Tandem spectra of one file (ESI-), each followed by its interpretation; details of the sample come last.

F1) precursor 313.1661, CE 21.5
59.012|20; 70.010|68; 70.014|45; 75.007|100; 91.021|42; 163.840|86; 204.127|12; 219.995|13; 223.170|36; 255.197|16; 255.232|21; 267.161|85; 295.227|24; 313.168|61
Ion formula probably C16H25O6-. Elutes at 81 s.

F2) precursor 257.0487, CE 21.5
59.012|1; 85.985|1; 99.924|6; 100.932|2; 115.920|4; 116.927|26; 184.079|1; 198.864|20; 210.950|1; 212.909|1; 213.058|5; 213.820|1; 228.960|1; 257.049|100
Likely inorganic or metal-containing ion. (p = 0.80). Elutes at 81 s.

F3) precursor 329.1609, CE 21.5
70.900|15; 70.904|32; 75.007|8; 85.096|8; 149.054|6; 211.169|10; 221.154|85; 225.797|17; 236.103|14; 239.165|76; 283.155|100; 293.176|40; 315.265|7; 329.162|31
Ion formula probably C16H25O7-. This scan alone may not settle the call. (p = 0.80). Elutes at 79 s.
Fragment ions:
  m/z 221.154 C14H21O2- loss of C2H4O5
  m/z 239.165 C14H23O3- loss of C2H2O4
  m/z 283.155 C15H23O5- loss of CH2O2
  m/z 329.162 precursor

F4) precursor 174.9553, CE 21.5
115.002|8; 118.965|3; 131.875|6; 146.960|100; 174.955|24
Likely inorganic or metal-containing ion. (p = 0.80). Elutes at 78 s.

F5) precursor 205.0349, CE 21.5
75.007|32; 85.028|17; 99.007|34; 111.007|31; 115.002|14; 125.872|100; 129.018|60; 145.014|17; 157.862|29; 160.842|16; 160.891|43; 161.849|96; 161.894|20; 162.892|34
Likely inorganic or metal-containing ion. (p = 0.80). Elutes at 79 s.

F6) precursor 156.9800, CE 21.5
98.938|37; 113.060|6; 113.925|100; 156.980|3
Likely inorganic or metal-containing ion. (p = 0.80). Elutes at 80 s.

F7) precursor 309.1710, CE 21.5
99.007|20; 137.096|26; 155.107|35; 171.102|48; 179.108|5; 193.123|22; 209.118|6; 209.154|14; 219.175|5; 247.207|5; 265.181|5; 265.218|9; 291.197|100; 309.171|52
Ion formula probably C17H25O5-. Another ion of the same compound would help confirm this. The spectrum may be mixed. Elutes at 79 s.

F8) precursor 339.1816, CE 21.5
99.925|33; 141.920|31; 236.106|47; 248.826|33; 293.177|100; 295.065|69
Ion formula C18H27O6-; adduct and structure open. Elutes at 82 s.

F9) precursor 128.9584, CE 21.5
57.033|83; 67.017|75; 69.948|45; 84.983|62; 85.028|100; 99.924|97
Likely inorganic or metal-containing ion. This scan alone may not settle the call. (p = 0.78) The spectrum may be mixed. Elutes at 80 s.

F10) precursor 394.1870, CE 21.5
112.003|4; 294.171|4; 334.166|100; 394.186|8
Ion formula probably C20H28NO7-. (p = 0.78). Elutes at 78 s.
Fragment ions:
  m/z 334.166 C18H24NO5- loss of C2H4O2
  m/z 394.186 precursor

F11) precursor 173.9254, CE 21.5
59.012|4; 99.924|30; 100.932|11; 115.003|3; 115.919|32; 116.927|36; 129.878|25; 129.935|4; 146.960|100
Likely inorganic or metal-containing ion. (p = 0.80). Elutes at 80 s.

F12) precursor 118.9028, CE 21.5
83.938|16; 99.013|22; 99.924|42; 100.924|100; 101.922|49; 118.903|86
Likely inorganic or metal-containing ion. This scan alone may not settle the call. (p = 0.78). Elutes at 79 s.

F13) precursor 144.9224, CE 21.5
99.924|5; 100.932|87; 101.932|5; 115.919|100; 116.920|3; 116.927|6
Likely inorganic or metal-containing ion. (p = 0.80). Elutes at 79 s.

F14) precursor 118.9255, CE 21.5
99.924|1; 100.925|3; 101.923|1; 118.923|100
Likely inorganic or metal-containing ion. (p = 0.80) The spectrum may be mixed. Elutes at 80 s.

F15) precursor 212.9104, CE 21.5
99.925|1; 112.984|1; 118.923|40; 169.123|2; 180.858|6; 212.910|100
Likely inorganic or metal-containing ion. (p = 0.80). Elutes at 78 s.

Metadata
Organism: Solanum lycopersicum
Mass spectrometer: Thermo Q Exactive Plus Orbitrap
Sample: material: roots; strain: Moneymaker; extract: isopropanol/chloroform/methanol lipid extraction; treatment: hypoxia (48 h waterlogging); method: C30 reversed phase, negative mode; chromatography: Reversed phase; Thermo Accucore C30 (150 x 2.1mm,2.6um)
Study: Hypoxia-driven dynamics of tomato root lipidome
